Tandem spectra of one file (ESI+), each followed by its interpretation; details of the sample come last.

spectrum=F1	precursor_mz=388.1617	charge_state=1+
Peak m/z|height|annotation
353.1230|100|C17H21O8+
386.2364|81|
86.0970|75|
70.0659|70|
129.1026|63|
219.1021|62|C13H15O3+
213.0911|57|C14H13O2+
117.0549|55|C5H9O3+
231.1022|54|C14H15O3+
335.1121|54|C17H19O7+
189.0912|53|C12H13O2+
239.1063|53|C16H15O2+
176.0923|52|C7H14NO4+
281.1170|52|
Assignment: Tentative composition C17H26NO9+. It comes off at 4.4 min.

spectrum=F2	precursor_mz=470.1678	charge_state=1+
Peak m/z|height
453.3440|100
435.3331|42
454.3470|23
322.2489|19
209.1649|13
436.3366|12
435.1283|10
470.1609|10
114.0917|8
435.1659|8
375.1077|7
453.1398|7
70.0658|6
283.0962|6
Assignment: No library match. No formula scored well. Losses from the precursor: H2O + NH3 to 435.1283. Fragments with one fitting formula: 114.0917 C6H12NO+, 70.0658 C4H8N+. It comes off at 4.4 min.

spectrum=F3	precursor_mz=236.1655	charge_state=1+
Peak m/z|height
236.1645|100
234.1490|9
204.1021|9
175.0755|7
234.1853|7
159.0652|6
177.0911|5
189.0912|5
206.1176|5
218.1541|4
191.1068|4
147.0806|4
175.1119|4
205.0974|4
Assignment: Composition C14H22NO2+; not identified further. It comes off at 4.4 min.

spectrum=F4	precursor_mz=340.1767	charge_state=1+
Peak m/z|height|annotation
340.1751|100|precursor
88.0399|50|C3H6NO2+
203.1068|24|C13H15O2+
175.1119|13|C12H15O+
280.1545|12|C15H22NO4+
209.1651|8|
266.1383|8|C14H20NO4+
308.1133|8|
179.1068|8|C11H15O2+
322.1643|8|C17H24NO5+
322.2499|8|
322.1291|7|
235.1326|7|C14H19O3+
95.0860|7|C7H11+
Assignment: Ion C17H26NO6+, likely [M+H]+ of C17H25NO6; structure open. It comes off at 4.4 min.

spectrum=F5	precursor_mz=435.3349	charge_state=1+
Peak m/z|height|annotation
435.3332|100|precursor
209.1649|37|C12H21N2O+
322.2490|36|C18H32N3O2+
114.0917|31|C6H12NO+
226.1916|14|C12H24N3O+
113.1076|6|C6H13N2+
339.2757|6|C18H35N4O2+
96.0813|5|C6H10N+
417.1643|5|
323.2519|5|
210.1680|4|
405.1278|3|
321.2649|3|C18H33N4O+
403.1489|3|
Assignment: Tentative composition C24H43N4O3+. It comes off at 4.4 min.

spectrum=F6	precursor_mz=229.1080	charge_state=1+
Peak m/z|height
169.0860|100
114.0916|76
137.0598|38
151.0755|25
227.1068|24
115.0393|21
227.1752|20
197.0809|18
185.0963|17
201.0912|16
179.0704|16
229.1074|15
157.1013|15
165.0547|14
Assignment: Ion C11H17O5+, likely [M+H]+ of C11H16O5; structure open. It comes off at 4.4 min.

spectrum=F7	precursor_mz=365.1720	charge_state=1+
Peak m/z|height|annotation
365.1714|100|precursor
333.1461|17|C17H21N2O5+
363.1943|15|
334.1268|13|
288.1231|12|C16H18NO4+
348.1428|11|
335.1264|10|C16H19N2O6+
363.1574|10|
201.0909|10|C13H13O2+
316.1184|10|C17H18NO5+
332.1113|9|
217.0862|9|C13H13O3+
241.0860|9|C15H13O3+
259.0967|8|C15H15O4+
Assignment: Tentative composition C18H25N2O6+. It comes off at 4.4 min.

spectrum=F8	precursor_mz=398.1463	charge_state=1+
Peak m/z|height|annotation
396.2028|100|
365.1376|90|
396.2392|90|
366.1164|79|
379.1465|67|
398.1456|66|precursor
396.1630|65|
380.1334|64|C18H22NO8+
259.0958|62|C15H15O4+
363.1439|59|
273.1122|56|C16H17O4+
231.1014|54|C14H15O3+
229.1225|52|C15H17O2+
367.1526|52|
Assignment: Tentative composition C18H24NO9+. It comes off at 4.4 min.

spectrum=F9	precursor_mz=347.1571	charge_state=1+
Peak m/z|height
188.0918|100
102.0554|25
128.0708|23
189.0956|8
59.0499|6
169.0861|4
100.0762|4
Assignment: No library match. No formula scored well. Fragments with one fitting formula: 102.0554 C4H8NO2+, 59.0499 C3H7O+. It comes off at 4.4 min.

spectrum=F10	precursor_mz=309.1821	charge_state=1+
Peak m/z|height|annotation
309.1803|100|precursor
307.1657|67|
196.0971|50|C10H14NO3+
264.2323|46|
86.0970|38|C5H12N+
277.1188|36|
180.1021|35|C10H14NO2+
290.1387|35|
120.0811|31|C8H10N+
292.1177|31|
278.1023|29|
179.0704|25|C10H11O3+
276.1231|25|
292.1541|23|C16H22NO4+
Assignment: Ion C16H25N2O4+, likely [M+NH4]+ of C16H21NO4; structure open. It comes off at 4.4 min.

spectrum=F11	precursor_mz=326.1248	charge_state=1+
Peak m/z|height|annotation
324.2167|100|
326.1235|72|precursor
324.1791|47|
324.1440|44|
294.0972|42|C14H16NO6+
248.0909|36|C13H14NO4+
308.1126|33|C15H18NO6+
308.1487|31|
205.0863|29|C12H13O3+
219.1016|28|C13H15O3+
292.1171|28|
293.1166|27|
247.0958|27|C14H15O4+
177.0907|27|C11H13O2+
Assignment: Tentative composition C15H20NO7+. It comes off at 4.5 min.

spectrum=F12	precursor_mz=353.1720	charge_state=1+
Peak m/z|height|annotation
353.1712|100|precursor
321.1447|30|C16H21N2O5+
351.1911|29|
320.1126|24|
336.1434|23|C17H22NO6+
351.1552|23|
276.1228|18|C15H18NO4+
322.1281|17|C16H20NO6+
334.1288|15|
335.1643|15|
203.1064|15|C13H15O2+
189.0912|15|C12H13O2+
292.1171|14|C15H18NO5+
201.0912|14|C13H13O2+
Assignment: Tentative composition C17H25N2O6+. It comes off at 4.5 min.

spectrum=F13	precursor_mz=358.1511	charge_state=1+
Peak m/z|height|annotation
323.1123|100|C16H19O7+
341.1218|99|
322.1281|76|C16H20NO6+
356.2083|73|
356.1855|67|
225.0914|62|C15H13O2+
263.0915|60|C14H15O5+
279.2068|56|
219.1017|56|C13H15O3+
253.0858|56|
189.0912|55|C12H13O2+
177.0915|54|C11H13O2+
340.1396|54|C16H22NO7+
163.0757|53|C10H11O2+
Assignment: Tentative composition C16H24NO8+. It comes off at 4.5 min.

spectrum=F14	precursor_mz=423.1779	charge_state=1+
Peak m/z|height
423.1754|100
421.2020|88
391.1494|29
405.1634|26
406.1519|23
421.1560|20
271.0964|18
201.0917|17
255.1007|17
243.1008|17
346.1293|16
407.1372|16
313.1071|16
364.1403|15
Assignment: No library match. No formula scored well. Losses from the precursor: NH3 to 406.1519, CH4O to 391.1494. It comes off at 4.5 min.

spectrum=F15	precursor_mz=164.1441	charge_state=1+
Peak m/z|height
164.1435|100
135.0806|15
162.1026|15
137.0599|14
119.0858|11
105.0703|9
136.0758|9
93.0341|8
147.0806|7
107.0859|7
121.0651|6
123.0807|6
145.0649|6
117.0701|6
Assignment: Ion C11H18N+, likely [M+H]+ of C11H17N; structure open. It comes off at 4.5 min.

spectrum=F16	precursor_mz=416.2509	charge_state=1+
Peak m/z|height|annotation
117.0550|100|C5H9O3+
89.0603|30|C4H9O2+
133.0861|26|C6H13O3+
399.2229|20|C17H35O10+
59.0499|13|C3H7O+
161.0810|10|C7H13O4+
416.2453|8|precursor
177.1124|7|C8H17O4+
381.1183|5|
86.0970|4|
Assignment: Tentatively COC(=O)COCCOCCOCCOCCOCCOCCOCCO or a related isomer (C17H34O10, [M+NH4]+). Likely class: Carboxylic acids and derivatives. It comes off at 4.5 min.
Possible structures for C17H34O10 [M+NH4]+ (probability): COC(=O)COCCOCCOCCOCCOCCOCCOCCO: 0.38; something else: 0.62

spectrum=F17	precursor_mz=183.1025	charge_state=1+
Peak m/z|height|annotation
183.1018|100|precursor
141.0911|64|C8H13O2+
165.0911|41|C10H13O2+
113.9640|38|
123.0807|34|C8H11O+
153.0547|27|C8H9O3+
137.0962|21|C9H13O+
125.0599|21|C7H9O2+
122.0603|19|
141.9587|17|
95.0861|16|C7H11+
140.0707|14|
155.1067|14|C9H15O2+
151.0391|12|
Assignment: Ion C10H15O3+, likely [M+H]+ of C10H14O3; structure open. It comes off at 4.5 min.

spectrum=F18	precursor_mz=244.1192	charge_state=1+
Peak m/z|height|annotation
212.0919|100|C10H14NO4+
115.0393|27|C5H7O3+
86.0970|25|C5H12N+
70.0658|19|C4H8N+
184.0970|17|C9H14NO3+
130.0865|16|C6H12NO2+
185.0961|13|
132.1021|13|C6H14NO2+
199.1120|11|
244.1182|11|precursor
199.0757|11|
215.1071|11|
217.0863|10|
213.0951|10|
Assignment: Tentative composition C11H18NO5+. It comes off at 4.5 min.

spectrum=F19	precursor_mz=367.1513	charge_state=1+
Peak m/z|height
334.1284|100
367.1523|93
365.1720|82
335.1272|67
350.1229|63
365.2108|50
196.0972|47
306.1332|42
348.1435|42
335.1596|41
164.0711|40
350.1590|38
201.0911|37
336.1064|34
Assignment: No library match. No formula scored well. Losses from the precursor: NH3 to 350.1229, C8H13NO5 to 164.0711. It comes off at 4.5 min.

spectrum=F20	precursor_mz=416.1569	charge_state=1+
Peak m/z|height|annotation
117.0550|100|C5H9O3+
89.0603|37|C4H9O2+
381.1164|33|
86.0970|28|
133.0861|26|C6H13O3+
275.0916|18|C15H15O5+
399.2232|18|
167.0702|17|C9H11O3+
335.1114|17|C17H19O7+
231.1013|17|C14H15O3+
243.1016|16|C15H15O3+
59.0498|16|C3H7O+
381.1533|16|
367.1018|16|C17H19O9+
Assignment: Tentative composition C18H26NO10+. This scan alone may not settle the call. It comes off at 4.5 min.

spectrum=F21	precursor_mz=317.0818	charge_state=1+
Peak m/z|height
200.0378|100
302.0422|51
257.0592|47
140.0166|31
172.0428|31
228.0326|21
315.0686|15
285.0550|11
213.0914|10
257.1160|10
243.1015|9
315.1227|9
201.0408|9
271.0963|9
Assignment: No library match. No formula scored well. Losses from the precursor: CH4O to 285.0550, C2H4O2 to 257.0592. It comes off at 4.5 min.

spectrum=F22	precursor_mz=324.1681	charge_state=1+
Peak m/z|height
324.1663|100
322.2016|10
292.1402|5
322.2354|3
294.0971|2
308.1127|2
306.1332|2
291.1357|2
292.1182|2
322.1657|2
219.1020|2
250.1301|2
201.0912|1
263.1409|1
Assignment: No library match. No formula scored well. Losses from the precursor: CH4O to 292.1402. It comes off at 4.6 min.

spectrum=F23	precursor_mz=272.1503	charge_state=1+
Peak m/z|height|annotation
272.1496|100|precursor
212.1284|73|C11H18NO3+
144.0658|35|C6H10NO3+
69.0706|33|C5H9+
211.1444|8|
213.1320|7|
129.0913|7|C7H13O2+
156.0657|4|C7H10NO3+
213.0914|4|
130.0865|3|C6H12NO2+
73.0655|3|C4H9O+
227.1067|3|
Assignment: Ion C13H22NO5+, likely [M+H]+ of C13H21NO5; structure open. It comes off at 4.6 min.

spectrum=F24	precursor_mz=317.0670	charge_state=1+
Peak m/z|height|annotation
317.0657|100|precursor
302.0423|62|C15H10O7+•
303.0454|10|
200.0378|9|
315.0692|7|
257.0590|5|
153.0550|4|C8H9O3+
172.0428|3|
227.1070|3|
140.0166|3|
213.0914|3|
201.0911|3|C13H13O2+
315.1231|3|
185.0962|3|C13H13O+
Assignment: Tentative composition C16H13O7+. Likely class: Flavonoids. It comes off at 4.6 min.

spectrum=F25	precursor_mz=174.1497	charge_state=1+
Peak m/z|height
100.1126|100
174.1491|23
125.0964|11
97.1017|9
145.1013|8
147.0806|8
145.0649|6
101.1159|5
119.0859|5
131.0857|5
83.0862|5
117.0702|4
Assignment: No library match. Candidate ion formulas, none certain: C9H20NO2+ (50% of fragment height). Top candidate: [M+H]+ of C9H19NO2. Assuming C9H20NO2+: assigned ions: 125.0964 C8H13O+, 100.1126 C6H14N+, 97.1017 C7H13+, 83.0862 C6H11+. It comes off at 4.6 min.

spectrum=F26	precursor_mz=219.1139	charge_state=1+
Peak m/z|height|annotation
219.1130|100|precursor
159.0805|7|C11H11O+
173.0964|4|
131.0858|4|C10H11+
217.1226|4|
175.0757|3|C11H11O2+
159.0918|3|C10H11N2+
217.0862|3|
145.1015|3|C11H13+
147.0807|3|C10H11O+
159.1171|3|
161.0600|3|C10H9O2+
161.0962|3|C11H13O+
191.0708|3|
Assignment: Ion C12H15N2O2+, likely [M+H]+ of C12H14N2O2; structure open. It comes off at 4.6 min.

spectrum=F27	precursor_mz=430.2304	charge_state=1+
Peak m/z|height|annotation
117.0550|100|C5H9O3+
103.0395|45|C4H7O3+
430.2249|23|precursor
59.0499|14|C3H7O+
161.0811|12|C7H13O4+
395.1338|9|
101.0603|8|C5H9O2+
103.0759|8|C5H11O2+
413.2004|6|C17H33O11+
147.0655|6|C6H11O4+
335.1118|6|
229.0864|5|C14H13O3+
317.1031|5|
99.0444|5|C5H7O2+
Assignment: [M+NH4]+ of C17H32O11; best candidate, uncertain: COC(=O)COCCOCCOCCOCCOCCOCCOCC(=O)O. It comes off at 4.6 min.
Possible structures for C17H32O11 [M+NH4]+ (probability): COC(=O)COCCOCCOCCOCCOCCOCCOCC(=O)O: 0.51; something else: 0.49

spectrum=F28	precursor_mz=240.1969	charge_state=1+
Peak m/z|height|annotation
240.1960|100|precursor
84.0814|11|C5H10N+
181.0864|1|
60.0478|1|
179.0706|1|
213.0916|1|
60.0498|1|
111.0445|1|C6H7O2+
135.0808|1|
193.0862|1|
85.0848|1|
163.0753|1|
195.1021|1|
140.0708|1|C7H10NO2+
Assignment: Tentative composition C14H26NO2+. It comes off at 4.6 min.

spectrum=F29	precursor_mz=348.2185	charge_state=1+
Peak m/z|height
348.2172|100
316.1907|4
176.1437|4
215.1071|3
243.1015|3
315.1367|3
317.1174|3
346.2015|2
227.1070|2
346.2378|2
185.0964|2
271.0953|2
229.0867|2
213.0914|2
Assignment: Composition C20H30NO4+; not identified further. It comes off at 4.6 min.

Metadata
Listed for the study as a whole: Synechococcus, environmental samples
Acquired on: Q Exactive HF-X
Study design: Interlaboratory comparison of LC-MS analysis of marine dissolved organic matter and algal extracts. Runs are replicate injections of DOM samples and blanks from one lab in positive mode.
Preparation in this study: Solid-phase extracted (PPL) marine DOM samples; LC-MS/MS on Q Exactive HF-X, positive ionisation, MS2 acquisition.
Method: positive mode, MS2, Q Exactive HF-X
Project: DOM Interlab-LCMS 2021 - lab 18
